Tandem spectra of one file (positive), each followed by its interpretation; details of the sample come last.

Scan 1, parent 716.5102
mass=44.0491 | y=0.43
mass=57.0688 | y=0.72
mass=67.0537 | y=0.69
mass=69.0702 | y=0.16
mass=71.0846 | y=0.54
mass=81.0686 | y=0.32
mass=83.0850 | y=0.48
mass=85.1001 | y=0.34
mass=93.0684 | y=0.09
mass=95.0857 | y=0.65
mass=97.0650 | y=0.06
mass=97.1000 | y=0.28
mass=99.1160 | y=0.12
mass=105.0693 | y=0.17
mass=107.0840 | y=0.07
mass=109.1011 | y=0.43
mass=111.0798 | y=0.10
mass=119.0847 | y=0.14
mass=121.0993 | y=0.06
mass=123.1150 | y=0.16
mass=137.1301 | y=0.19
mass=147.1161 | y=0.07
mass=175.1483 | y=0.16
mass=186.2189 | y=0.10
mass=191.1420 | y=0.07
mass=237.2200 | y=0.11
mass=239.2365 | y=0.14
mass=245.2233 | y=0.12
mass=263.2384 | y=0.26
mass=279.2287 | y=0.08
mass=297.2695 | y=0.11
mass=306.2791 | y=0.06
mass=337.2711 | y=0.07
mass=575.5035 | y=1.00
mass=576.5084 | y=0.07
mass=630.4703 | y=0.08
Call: By mass alone: 147.1161 C11H15+, 119.0847 C9H11+, 109.1011 C8H13+, 105.0693 C8H9+, 99.1160 C7H15+, 97.1000 C7H13+, 97.0650 C6H9O+, 95.0857 C7H11+, 85.1001 C6H13+, 83.0850 C6H11+, 71.0846 C5H11+, 69.0702 C5H9+, 67.0537 C5H7+, 57.0688 C4H9+, 44.0491 C2H6N+. No confident formula. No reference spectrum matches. Elutes at 10.3 min.

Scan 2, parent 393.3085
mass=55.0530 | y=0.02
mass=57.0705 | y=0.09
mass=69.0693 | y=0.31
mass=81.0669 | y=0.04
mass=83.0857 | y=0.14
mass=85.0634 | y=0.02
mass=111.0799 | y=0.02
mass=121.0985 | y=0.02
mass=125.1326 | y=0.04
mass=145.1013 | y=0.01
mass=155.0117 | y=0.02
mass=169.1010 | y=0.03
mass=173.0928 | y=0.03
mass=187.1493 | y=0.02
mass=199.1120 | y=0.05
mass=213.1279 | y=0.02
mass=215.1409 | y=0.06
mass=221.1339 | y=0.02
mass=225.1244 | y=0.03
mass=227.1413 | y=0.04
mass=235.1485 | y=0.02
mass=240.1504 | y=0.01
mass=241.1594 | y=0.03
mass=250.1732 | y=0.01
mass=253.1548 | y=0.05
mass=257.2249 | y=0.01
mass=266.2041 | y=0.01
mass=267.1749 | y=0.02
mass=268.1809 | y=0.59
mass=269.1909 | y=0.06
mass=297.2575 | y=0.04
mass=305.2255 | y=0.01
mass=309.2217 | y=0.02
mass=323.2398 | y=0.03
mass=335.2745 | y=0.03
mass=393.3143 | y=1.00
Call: By mass alone: 125.1326 C9H17+, 83.0857 C6H11+, 69.0693 C5H9+, 57.0705 C4H9+. Formula candidates: C23H41N2O3+ (51% of fragment height). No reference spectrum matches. Elutes at 10.3 min.

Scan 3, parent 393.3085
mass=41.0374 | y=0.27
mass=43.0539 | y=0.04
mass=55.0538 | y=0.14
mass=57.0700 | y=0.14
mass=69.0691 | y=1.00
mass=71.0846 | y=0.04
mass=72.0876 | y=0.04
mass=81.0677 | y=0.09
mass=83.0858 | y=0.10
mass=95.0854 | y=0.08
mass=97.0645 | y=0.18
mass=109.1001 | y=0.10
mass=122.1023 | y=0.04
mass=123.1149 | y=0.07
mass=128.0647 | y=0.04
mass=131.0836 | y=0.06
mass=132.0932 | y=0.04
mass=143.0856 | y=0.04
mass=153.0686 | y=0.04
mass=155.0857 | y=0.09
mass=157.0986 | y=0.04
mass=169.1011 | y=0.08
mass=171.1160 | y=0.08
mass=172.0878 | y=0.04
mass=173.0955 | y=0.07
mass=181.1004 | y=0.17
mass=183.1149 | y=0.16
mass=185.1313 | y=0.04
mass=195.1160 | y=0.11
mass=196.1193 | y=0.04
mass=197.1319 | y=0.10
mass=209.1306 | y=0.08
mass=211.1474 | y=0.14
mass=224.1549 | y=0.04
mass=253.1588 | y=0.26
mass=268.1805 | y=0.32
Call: By mass alone: 171.1160 C13H15+, 169.1011 C13H13+, 155.0857 C12H11+, 95.0854 C7H11+, 83.0858 C6H11+, 69.0691 C5H9+, 57.0700 C4H9+, 55.0538 C4H7+, 41.0374 C3H5+. Formula candidates: C23H41N2O3+ (74% of fragment height). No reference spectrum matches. Elutes at 10.3 min.

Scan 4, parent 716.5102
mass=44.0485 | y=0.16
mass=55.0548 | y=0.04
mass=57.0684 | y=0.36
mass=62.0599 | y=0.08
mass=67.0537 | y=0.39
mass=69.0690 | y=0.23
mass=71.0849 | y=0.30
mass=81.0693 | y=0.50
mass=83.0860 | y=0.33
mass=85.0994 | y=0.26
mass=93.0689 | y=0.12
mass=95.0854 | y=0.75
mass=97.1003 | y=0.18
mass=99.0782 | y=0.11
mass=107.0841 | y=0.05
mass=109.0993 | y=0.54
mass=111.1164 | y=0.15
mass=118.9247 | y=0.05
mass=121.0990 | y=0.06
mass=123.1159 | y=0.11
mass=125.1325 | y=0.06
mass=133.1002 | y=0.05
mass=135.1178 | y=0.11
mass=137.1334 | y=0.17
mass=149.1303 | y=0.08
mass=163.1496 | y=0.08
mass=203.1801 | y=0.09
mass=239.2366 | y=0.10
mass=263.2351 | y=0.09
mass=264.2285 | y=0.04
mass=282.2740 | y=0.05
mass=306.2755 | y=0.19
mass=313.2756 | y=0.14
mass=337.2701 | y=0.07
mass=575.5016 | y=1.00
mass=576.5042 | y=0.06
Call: By mass alone: 133.1002 C10H13+, 125.1325 C9H17+, 111.1164 C8H15+, 97.1003 C7H13+, 95.0854 C7H11+, 83.0860 C6H11+, 81.0693 C6H9+, 71.0849 C5H11+, 69.0690 C5H9+, 67.0537 C5H7+, 62.0599 C2H8NO+, 44.0485 C2H6N+. No confident formula. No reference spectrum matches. Elutes at 10.3 min.

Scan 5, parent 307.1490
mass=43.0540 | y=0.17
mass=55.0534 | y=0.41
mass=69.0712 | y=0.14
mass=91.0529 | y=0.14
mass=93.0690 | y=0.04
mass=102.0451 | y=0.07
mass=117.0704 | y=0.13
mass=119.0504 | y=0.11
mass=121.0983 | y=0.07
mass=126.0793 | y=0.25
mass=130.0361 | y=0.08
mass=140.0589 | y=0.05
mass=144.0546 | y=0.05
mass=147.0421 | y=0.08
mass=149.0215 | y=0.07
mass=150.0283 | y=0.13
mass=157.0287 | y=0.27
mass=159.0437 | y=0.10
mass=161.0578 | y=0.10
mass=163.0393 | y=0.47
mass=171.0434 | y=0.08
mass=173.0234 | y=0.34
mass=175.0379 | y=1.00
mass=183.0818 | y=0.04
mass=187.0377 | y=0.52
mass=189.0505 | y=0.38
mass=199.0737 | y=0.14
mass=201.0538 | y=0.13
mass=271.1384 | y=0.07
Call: By mass alone: 117.0704 C9H9+, 55.0534 C4H7+, 43.0540 C3H7+. No confident formula. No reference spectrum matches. Elutes at 10.3 min.

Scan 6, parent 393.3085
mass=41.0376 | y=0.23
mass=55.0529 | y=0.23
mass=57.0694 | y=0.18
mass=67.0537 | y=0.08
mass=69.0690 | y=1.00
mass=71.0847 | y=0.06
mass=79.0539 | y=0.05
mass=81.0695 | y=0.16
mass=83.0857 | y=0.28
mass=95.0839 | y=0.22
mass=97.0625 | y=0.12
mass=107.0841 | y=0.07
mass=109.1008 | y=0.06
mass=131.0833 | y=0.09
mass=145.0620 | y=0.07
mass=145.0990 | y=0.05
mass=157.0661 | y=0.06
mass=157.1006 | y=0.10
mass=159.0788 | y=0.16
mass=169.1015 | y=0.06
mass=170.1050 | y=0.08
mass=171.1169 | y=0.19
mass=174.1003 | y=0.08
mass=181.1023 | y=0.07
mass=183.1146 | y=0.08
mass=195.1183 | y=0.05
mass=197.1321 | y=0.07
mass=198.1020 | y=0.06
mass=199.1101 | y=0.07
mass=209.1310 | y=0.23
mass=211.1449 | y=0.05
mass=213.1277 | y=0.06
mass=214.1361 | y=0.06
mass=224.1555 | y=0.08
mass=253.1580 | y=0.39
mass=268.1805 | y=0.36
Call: By mass alone: 171.1169 C13H15+, 169.1015 C13H13+, 157.1006 C12H13+, 109.1008 C8H13+, 83.0857 C6H11+, 81.0695 C6H9+, 79.0539 C6H7+, 71.0847 C5H11+, 69.0690 C5H9+, 67.0537 C5H7+, 57.0694 C4H9+, 41.0376 C3H5+. Formula candidates: C23H41N2O3+ (56% of fragment height). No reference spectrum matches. Elutes at 10.4 min.

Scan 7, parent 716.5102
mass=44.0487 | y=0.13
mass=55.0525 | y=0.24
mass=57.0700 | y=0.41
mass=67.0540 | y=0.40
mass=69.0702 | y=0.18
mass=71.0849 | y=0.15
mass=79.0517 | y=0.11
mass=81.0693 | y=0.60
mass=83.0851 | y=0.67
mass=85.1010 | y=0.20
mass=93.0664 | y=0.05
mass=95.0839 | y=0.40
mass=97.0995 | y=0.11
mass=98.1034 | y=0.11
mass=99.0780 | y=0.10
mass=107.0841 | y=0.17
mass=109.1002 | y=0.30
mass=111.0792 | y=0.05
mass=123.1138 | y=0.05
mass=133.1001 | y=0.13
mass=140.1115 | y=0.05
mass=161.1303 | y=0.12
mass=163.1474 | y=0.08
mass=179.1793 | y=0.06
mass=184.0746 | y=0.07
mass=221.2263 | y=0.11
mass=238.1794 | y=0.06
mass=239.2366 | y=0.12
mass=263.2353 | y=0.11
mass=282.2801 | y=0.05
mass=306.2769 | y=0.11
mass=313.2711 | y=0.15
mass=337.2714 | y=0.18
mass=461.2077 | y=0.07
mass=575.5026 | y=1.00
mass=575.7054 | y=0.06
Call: By mass alone: 163.1474 C12H19+, 85.1010 C6H13+, 83.0851 C6H11+, 81.0693 C6H9+, 71.0849 C5H11+, 69.0702 C5H9+, 67.0540 C5H7+, 57.0700 C4H9+, 44.0487 C2H6N+. No confident formula. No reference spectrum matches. Elutes at 10.4 min.

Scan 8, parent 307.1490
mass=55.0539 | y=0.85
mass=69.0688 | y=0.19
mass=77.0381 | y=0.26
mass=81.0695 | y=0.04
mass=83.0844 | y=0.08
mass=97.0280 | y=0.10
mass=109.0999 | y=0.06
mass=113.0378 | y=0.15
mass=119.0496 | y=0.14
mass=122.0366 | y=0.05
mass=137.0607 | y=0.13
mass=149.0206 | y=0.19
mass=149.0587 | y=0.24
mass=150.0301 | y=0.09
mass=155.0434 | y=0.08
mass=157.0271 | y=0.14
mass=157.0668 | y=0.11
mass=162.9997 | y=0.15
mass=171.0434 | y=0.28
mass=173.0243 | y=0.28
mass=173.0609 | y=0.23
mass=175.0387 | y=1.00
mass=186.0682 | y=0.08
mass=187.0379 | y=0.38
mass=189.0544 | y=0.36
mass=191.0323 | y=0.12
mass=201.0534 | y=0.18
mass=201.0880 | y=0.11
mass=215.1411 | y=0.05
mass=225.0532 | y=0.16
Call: Ion formula probably C15H24NaO5+. The call may need more than this one scan. Much of the strong signal is not assigned to this ion. Elutes at 10.4 min.

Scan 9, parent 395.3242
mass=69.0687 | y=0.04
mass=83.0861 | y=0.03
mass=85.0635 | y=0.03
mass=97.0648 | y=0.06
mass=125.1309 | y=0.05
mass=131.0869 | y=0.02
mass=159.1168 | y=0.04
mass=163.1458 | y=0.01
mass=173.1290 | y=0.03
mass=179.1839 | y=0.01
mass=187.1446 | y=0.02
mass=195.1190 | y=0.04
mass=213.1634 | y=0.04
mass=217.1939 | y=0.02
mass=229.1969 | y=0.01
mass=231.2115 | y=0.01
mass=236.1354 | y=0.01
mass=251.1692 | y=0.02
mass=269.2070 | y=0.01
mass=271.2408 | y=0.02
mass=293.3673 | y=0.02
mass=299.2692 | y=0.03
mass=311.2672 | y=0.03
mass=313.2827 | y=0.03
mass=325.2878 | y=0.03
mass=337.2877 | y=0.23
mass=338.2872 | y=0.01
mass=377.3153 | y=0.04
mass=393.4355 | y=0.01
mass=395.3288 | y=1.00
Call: Ion formula probably C23H43N2O3+. This scan alone may not settle the call. Elutes at 10.4 min.

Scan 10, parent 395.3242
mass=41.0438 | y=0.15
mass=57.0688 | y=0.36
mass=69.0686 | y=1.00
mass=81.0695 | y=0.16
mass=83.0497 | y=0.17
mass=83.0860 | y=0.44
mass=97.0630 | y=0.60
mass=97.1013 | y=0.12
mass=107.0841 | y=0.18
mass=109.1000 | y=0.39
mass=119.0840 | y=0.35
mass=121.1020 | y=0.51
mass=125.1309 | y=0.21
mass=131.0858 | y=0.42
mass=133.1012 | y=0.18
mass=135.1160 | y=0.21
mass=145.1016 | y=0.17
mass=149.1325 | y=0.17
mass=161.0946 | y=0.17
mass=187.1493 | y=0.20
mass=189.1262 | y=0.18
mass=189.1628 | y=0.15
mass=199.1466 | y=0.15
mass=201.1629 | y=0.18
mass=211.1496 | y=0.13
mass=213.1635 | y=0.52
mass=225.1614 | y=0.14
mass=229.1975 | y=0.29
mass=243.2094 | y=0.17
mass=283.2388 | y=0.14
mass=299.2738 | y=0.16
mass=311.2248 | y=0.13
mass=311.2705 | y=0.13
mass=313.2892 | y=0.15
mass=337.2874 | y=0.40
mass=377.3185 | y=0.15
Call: By mass alone: 149.1325 C11H17+, 145.1016 C11H13+, 135.1160 C10H15+, 133.1012 C10H13+, 131.0858 C10H11+, 121.1020 C9H13+, 97.1013 C7H13+, 83.0860 C6H11+, 83.0497 C5H7O+, 81.0695 C6H9+, 57.0688 C4H9+. No confident formula. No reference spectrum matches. Elutes at 10.4 min.

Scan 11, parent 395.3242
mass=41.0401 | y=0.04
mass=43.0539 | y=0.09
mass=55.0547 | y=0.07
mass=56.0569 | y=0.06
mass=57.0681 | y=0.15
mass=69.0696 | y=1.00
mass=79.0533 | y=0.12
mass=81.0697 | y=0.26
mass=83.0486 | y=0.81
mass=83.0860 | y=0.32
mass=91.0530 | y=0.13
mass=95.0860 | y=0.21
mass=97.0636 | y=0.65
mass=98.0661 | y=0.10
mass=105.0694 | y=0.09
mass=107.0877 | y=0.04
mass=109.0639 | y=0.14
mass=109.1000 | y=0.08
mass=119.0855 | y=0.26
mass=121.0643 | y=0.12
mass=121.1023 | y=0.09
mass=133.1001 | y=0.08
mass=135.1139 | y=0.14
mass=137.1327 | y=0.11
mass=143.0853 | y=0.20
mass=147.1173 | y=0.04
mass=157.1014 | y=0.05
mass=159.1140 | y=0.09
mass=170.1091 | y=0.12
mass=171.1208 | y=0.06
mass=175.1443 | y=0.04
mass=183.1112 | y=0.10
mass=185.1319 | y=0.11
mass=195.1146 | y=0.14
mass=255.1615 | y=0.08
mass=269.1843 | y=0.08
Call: Ion formula probably C23H43N2O3+. This scan alone may not settle the call. Elutes at 10.4 min.
Assigned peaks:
269.1843 C14H25N2O3+
185.1319 C14H17+
175.1443 C8H19N2O2+
170.1091 C13H14+•
157.1014 C12H13+
147.1173 C11H15+
143.0853 C11H11+
137.1327 C10H17+
133.1001 C10H13+
121.0643 C8H9O+
119.0855 C9H11+
109.1000 C8H13+
109.0639 C7H9O+
105.0694 C8H9+
97.0636 C6H9O+
95.0860 C7H11+
91.0530 C7H7+
83.0860 C6H11+
83.0486 C5H7O+
81.0697 C6H9+
79.0533 C6H7+
69.0696 C5H9+
55.0547 C4H7+
43.0539 C3H7+

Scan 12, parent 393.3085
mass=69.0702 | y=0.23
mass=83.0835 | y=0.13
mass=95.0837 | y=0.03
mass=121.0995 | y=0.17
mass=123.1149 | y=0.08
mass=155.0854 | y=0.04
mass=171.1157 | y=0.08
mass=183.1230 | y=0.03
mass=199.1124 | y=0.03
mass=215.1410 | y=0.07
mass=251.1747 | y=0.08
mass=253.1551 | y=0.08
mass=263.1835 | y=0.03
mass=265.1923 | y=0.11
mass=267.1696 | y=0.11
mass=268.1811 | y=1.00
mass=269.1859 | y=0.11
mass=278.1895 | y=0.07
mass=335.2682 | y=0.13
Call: By mass alone: 69.0702 C5H9+. Formula candidates: C23H41N2O3+ (49% of fragment height). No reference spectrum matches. Elutes at 10.4 min.

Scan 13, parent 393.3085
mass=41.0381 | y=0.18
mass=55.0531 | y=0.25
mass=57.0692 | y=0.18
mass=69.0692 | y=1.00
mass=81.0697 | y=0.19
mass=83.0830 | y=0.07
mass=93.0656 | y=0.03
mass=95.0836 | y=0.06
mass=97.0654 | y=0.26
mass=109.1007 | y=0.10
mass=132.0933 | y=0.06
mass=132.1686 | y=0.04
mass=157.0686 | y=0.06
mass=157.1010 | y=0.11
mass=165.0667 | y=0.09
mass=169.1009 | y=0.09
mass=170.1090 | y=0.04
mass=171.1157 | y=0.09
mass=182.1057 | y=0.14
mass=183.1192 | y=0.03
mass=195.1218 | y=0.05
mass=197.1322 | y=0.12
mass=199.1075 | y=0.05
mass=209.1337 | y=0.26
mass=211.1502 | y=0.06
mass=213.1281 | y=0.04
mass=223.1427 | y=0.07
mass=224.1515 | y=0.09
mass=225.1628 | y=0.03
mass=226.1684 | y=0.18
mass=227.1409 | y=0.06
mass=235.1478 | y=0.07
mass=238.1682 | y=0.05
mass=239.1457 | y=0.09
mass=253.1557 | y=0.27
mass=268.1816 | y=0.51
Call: By mass alone: 169.1009 C13H13+, 157.1010 C12H13+, 109.1007 C8H13+, 97.0654 C6H9O+, 81.0697 C6H9+, 69.0692 C5H9+, 57.0692 C4H9+, 55.0531 C4H7+, 41.0381 C3H5+. Formula candidates: C23H41N2O3+ (79% of fragment height). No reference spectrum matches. Elutes at 10.4 min.

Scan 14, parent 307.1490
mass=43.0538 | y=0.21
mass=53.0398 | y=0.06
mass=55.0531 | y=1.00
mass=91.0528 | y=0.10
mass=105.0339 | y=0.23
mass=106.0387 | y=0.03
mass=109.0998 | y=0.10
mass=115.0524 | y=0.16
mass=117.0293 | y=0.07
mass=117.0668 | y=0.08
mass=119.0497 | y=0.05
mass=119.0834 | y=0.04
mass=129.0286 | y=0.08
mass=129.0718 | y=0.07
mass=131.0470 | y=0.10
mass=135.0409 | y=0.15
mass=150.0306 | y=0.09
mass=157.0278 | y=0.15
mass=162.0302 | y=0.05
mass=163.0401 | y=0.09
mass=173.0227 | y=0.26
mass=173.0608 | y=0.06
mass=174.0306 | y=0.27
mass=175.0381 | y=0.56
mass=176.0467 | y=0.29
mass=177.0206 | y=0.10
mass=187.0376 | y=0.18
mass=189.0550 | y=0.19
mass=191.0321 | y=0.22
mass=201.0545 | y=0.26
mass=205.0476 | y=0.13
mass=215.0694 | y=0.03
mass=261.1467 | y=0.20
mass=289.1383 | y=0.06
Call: By mass alone: 55.0531 C4H7+, 43.0538 C3H7+. No confident formula. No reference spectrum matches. Elutes at 10.4 min.

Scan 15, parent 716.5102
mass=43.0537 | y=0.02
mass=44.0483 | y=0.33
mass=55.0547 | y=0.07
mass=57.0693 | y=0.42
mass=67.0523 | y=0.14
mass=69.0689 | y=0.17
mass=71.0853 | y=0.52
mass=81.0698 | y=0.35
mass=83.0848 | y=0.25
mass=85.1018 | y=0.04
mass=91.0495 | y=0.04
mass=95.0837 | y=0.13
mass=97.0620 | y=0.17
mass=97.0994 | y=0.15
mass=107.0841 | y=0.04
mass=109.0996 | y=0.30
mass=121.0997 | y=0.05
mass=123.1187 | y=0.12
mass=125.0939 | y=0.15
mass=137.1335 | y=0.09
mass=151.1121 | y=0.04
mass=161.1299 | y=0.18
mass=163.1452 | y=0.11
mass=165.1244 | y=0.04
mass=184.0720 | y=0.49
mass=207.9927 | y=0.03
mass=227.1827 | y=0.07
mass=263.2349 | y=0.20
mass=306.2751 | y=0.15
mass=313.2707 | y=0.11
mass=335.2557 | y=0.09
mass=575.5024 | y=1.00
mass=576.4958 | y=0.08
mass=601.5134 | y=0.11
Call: By mass alone: 83.0848 C6H11+, 81.0698 C6H9+, 71.0853 C5H11+, 69.0689 C5H9+, 57.0693 C4H9+, 55.0547 C4H7+, 44.0483 C2H6N+. No confident formula. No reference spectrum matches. Elutes at 10.4 min.

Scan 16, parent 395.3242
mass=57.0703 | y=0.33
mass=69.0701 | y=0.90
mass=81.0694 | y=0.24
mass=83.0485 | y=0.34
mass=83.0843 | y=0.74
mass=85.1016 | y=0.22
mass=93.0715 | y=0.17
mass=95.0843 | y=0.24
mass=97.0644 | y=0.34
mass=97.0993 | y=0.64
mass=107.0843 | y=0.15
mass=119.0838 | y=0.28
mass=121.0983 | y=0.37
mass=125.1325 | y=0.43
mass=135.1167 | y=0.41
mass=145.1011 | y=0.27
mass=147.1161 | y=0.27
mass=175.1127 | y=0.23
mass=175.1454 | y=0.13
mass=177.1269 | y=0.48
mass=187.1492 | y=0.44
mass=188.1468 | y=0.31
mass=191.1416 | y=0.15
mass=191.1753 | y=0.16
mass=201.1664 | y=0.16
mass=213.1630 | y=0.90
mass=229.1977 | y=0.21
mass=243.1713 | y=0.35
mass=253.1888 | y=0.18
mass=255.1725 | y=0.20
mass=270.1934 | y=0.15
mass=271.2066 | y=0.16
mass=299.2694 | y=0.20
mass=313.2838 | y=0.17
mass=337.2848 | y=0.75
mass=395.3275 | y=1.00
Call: Ion formula probably C23H43N2O3+. This scan alone may not settle the call. Elutes at 10.4 min.
Assigned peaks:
395.3275 C23H43N2O3+ (precursor)
337.2848 C20H37N2O2+
313.2838 C18H37N2O2+
299.2694 C17H35N2O2+
243.1713 C12H23N2O3+
213.1630 C16H21+
191.1753 C9H23N2O2+
191.1416 C13H19O+
177.1269 C12H17O+
147.1161 C11H15+
145.1011 C11H13+
135.1167 C10H15+
125.1325 C9H17+
107.0843 C8H11+
97.0644 C6H9O+
95.0843 C7H11+
85.1016 C6H13+
83.0843 C6H11+
83.0485 C5H7O+
81.0694 C6H9+
69.0701 C5H9+
57.0703 C4H9+

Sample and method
Source: Penicillium atrosanguineum
Acquired on: 6545 Q-TOF LC/MS
Preparation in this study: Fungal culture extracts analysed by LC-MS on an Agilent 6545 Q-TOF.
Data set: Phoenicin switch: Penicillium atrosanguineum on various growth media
